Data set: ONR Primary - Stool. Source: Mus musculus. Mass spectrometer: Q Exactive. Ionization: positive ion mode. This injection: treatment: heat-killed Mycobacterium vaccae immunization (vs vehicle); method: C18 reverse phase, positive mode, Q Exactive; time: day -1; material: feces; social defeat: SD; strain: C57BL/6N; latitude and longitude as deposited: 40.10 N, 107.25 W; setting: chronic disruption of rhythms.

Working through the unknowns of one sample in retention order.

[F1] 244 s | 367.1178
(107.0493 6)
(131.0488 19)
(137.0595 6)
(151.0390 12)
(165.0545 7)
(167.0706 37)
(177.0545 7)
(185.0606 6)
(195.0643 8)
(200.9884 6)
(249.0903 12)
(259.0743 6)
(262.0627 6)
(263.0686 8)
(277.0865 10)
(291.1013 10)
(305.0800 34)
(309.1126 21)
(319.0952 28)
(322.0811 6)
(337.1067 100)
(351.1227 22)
Best ion formula, uncertain: C21H19O6+. Estimated probability 0.55.
Peaks: 337.1067: C20H17O5+ (CH2O lost) | 309.1126: C19H17O4+ (C2H2O2 lost) | 305.0800: C19H13O4+ (C2H6O2 lost) | 291.1013: C19H15O3+ (C2H4O3 lost) | 277.0865: C18H13O3+ (C3H6O3 lost) | 259.0743: C18H11O2+ (C3H8O4 lost) | 249.0903: C17H13O2+ (C4H6O4 lost) | 195.0643: C10H11O4+ (C11H8O2 lost) | 185.0606: C12H9O2+ (C9H10O4 lost) | 177.0545: C10H9O3+ (C11H10O3 lost) | 167.0706: C9H11O3+ | 165.0545: C9H9O3+ | 151.0390: C8H7O3+ | 137.0595: C8H9O2+ | 131.0488: C9H7O+ | 107.0493: C7H7O+
Possible structures (probability): COc1cc2c(O)c3c(c(-c4ccc5c(c4)OCO5)c2cc1OC)COC3 as [M+H]+ (8%) | Demethoxyexcelsin, COc1cc(C2OCC3C(c4ccc5c(c4)OCO5)OCC23)cc2c1OCO2 as [M+H-H2O]+ (4%) | something else (88%)

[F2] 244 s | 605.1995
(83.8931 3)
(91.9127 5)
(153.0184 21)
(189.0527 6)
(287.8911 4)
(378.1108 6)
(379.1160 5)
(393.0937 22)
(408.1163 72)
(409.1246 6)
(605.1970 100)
C31H34NaO11+; most likely C31H34O11 as [M+Na]+. No structure assigned.

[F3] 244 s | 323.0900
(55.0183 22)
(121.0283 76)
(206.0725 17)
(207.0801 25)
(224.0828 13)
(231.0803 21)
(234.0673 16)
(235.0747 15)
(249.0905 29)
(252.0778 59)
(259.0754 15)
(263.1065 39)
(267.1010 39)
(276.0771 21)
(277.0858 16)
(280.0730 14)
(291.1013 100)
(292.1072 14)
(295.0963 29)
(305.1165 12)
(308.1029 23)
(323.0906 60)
Composition C19H15O5+; not identified further. Estimated probability 0.99.
Peaks: 323.0906: C19H15O5+ (precursor) | 295.0963: C18H15O4+ (CO lost) | 280.0730: C17H12O4+• | 277.0858: C18H13O3+ (CH2O2 lost) | 276.0771: C18H12O3+• | 267.1010: C17H15O3+ (C2O2 lost) | 259.0754: C18H11O2+ (CH2O2 + H2O lost) | 252.0778: C16H12O3+• | 249.0905: C17H13O2+ (C2H2O3 lost) | 235.0747: C16H11O2+ (C3H4O3 lost) | 234.0673: C16H10O2+• | 231.0803: C17H11O+ (C2H4O4 lost) | 224.0828: C15H12O2+• | 207.0801: C15H11O+ (C4H4O4 lost) | 206.0725: C15H10O+• | 121.0283: C7H5O2+ | 55.0183: C3H3O+

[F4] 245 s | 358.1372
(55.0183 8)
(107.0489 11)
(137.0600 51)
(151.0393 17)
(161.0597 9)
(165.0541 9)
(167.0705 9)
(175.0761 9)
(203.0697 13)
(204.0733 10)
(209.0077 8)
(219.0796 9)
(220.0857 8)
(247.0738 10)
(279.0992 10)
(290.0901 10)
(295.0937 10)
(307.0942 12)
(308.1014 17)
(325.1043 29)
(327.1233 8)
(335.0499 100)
Fragments with one fitting formula: 167.0705 C9H11O3+, 137.0600 C8H9O2+, 107.0489 C7H7O+, 55.0183 C3H3O+. Formula: undetermined. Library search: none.

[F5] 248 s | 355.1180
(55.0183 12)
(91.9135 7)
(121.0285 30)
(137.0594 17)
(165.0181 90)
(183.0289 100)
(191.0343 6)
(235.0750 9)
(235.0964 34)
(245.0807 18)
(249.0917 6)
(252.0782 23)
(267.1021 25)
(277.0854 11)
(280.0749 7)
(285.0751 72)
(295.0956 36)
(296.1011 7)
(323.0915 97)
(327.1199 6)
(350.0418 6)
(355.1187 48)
Best ion formula, uncertain: C20H19O6+. Estimated probability 0.60.
Peaks: 355.1187: C20H19O6+ (precursor) | 323.0915: C19H15O5+ (CH4O lost) | 295.0956: C18H15O4+ (C2H4O2 lost) | 285.0751: C16H13O5+ (C4H6O lost) | 277.0854: C18H13O3+ (C2H6O3 lost) | 267.1021: C17H15O3+ (C3H4O3 lost) | 252.0782: C16H12O3+• | 249.0917: C17H13O2+ (C3H6O4 lost) | 245.0807: C14H13O4+ (C6H6O2 lost) | 235.0964: C13H15O4+ (C7H4O2 lost) | 235.0750: C16H11O2+ (C4H8O4 lost) | 191.0343: C10H7O4+ (C10H12O2 lost) | 183.0289: C8H7O5+ (C12H12O lost) | 165.0181: C8H5O4+ (C12H14O2 lost) | 137.0594: C8H9O2+ | 121.0285: C7H5O2+ | 55.0183: C3H3O+
Possible structures for C20H18O6 [M+H]+ (probability): COC1=C(c2ccc(O)cc2)C2(CO2)C(OC)(c2ccc(O)cc2)C1=O (7%) | 3-Hydroxyterphenyllin, COc1cc(-c2ccc(O)cc2)c(OC)c(O)c1-c1ccc(O)c(O)c1 (7%) | COc1cc(C2Oc3c(OC)cc(C=CC=O)cc3C2C=O)ccc1O (5%) | something else (81%)

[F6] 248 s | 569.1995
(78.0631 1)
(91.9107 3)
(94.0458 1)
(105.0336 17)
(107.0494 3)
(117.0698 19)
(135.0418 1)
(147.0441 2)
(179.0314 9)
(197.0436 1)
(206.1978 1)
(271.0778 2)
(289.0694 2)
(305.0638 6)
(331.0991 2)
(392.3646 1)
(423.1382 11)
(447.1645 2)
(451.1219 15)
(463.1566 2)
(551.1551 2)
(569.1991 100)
Best ion formula, uncertain: C28H34NaO11+. Estimated probability 0.74.
Peaks: 569.1991: C28H34NaO11+ (precursor) | 463.1566: C21H28NaO10+ (C7H6O lost) | 447.1645: C23H27O9+ (C5H7NaO2 lost) | 331.0991: C12H20NaO9+ | 305.0638: C13H14NaO7+ | 271.0778: C10H16NaO7+ | 197.0436: C9H9O5+ | 179.0314: C7H8NaO4+ | 147.0441: C9H7O2+ | 135.0418: C6H8NaO2+ | 117.0698: C9H9+ | 107.0494: C7H7O+ | 105.0336: C7H5O+
Possible structures for C28H34O11 [M+Na]+ (probability): CC1OC(OCC2OC(OCC=Cc3ccccc3)C(O)C(O)C2OC(=O)c2ccccc2)C(O)C(O)C1O (19%) | CC(=O)OC1CC(C)C23OC(C)(C)C(C(=O)C(OC(=O)c4ccccc4)C2(CO)C1OC(C)=O)C3OC(C)=O (3%) | something else (78%)

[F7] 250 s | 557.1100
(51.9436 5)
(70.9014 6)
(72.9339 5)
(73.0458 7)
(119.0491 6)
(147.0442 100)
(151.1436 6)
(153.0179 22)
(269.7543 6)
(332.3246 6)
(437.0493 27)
Candidate ion formulas, none certain: C27H25O11S+, score 0.41. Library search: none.

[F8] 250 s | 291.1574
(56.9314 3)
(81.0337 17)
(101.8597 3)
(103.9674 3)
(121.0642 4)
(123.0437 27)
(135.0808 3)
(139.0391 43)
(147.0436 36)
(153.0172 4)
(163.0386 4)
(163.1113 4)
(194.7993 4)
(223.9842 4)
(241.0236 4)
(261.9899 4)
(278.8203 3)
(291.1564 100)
Fragments with one fitting formula: 163.1113 C11H15O+, 139.0391 C7H7O3+, 135.0808 C9H11O+, 123.0437 C7H7O2+, 81.0337 C5H5O+. Formula: undetermined. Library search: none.

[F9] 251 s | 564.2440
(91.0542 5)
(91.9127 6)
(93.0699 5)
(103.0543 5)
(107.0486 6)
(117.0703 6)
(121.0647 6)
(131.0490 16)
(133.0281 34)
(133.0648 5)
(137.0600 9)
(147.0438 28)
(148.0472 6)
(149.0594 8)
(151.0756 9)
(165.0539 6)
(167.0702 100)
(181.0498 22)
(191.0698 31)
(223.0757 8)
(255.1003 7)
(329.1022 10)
Best ion formula, uncertain: C28H38NO11+. Estimated probability 0.65.
Peaks: 329.1022: C18H17O6+ | 223.0757: C15H11O2+ | 191.0698: C11H11O3+ | 181.0498: C9H9O4+ | 167.0702: C9H11O3+ | 165.0539: C9H9O3+ | 151.0756: C9H11O2+ | 149.0594: C9H9O2+ | 147.0438: C9H7O2+ | 137.0600: C8H9O2+ | 133.0648: C9H9O+ | 133.0281: C8H5O2+ | 131.0490: C9H7O+ | 121.0647: C8H9O+ | 117.0703: C9H9+ | 107.0486: C7H7O+ | 103.0543: C8H7+ | 93.0699: C7H9+ | 91.0542: C7H7+

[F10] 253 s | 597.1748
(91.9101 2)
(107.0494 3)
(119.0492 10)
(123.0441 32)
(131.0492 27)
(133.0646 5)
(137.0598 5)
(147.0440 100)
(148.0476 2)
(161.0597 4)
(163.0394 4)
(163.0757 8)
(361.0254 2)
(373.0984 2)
Best ion formula, uncertain: C34H29O10+. Estimated probability 0.74.
Peaks: 163.0757: C10H11O2+ | 161.0597: C10H9O2+ | 147.0440: C9H7O2+ | 137.0598: C8H9O2+ | 133.0646: C9H9O+ | 131.0492: C9H7O+ | 123.0441: C7H7O2+ | 119.0492: C8H7O+

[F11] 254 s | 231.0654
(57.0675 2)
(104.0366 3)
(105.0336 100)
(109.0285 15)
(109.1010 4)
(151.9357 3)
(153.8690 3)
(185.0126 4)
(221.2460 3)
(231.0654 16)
C13H11O4+; most likely C13H10O4 as [M+H]+. No structure assigned. Estimated probability 0.70.
Peaks: 231.0654: C13H11O4+ (precursor) | 109.0285: C6H5O2+ (C7H6O2 lost) | 105.0336: C7H5O+ (C6H6O3 lost)
Possible structures for C13H10O4 [M+H]+ (probability): (4-oxopyran-2-yl)methyl benzoate, O=C(OCc1cc(=O)cco1)c1ccccc1 (6%) | (5-formylfuran-2-yl)methyl benzoate, O=Cc1ccc(COC(=O)c2ccccc2)o1 (5%) | something else (89%)

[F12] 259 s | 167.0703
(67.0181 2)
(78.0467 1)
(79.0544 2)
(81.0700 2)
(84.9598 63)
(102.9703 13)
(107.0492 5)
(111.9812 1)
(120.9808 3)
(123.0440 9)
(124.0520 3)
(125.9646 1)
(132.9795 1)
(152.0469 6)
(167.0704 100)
Fragments with one fitting formula: 123.0440 C7H7O2+, 107.0492 C7H7O+. Formula: undetermined. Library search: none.

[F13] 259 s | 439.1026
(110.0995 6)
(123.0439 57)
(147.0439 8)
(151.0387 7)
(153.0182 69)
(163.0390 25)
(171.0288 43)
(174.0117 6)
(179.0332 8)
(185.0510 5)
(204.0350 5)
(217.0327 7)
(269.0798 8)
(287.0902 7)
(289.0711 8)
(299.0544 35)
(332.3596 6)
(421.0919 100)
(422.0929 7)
Best ion formula, uncertain: C23H19O9+. Estimated probability 0.76.
Peaks: 421.0919: C23H17O8+ (H2O lost) | 299.0544: C16H11O6+ (C7H8O3 lost) | 289.0711: C15H13O6+ (C8H6O3 lost) | 269.0798: C16H13O4+ (C7H6O5 lost) | 179.0332: C9H7O4+ | 171.0288: C7H7O5+ | 163.0390: C9H7O3+ | 153.0182: C7H5O4+ | 151.0387: C8H7O3+ | 147.0439: C9H7O2+ | 123.0439: C7H7O2+

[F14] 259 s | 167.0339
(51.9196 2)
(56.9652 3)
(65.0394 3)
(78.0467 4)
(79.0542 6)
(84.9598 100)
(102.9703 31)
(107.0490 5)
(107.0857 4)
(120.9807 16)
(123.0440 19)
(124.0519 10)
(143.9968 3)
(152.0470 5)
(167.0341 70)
Probably not a sample metabolite as such: calcium adduct ion, CaC3H10N3ONa+. Estimated probability 0.67.

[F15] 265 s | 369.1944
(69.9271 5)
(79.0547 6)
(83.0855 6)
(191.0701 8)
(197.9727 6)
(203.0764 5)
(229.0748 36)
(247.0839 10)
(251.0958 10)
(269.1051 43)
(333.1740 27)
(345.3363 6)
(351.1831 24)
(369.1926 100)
Precursor loses H2O to 351.1831, 2 H2O to 333.1740. Fragments with one fitting formula: 83.0855 C6H11+, 79.0547 C6H7+. Formula: undetermined. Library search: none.
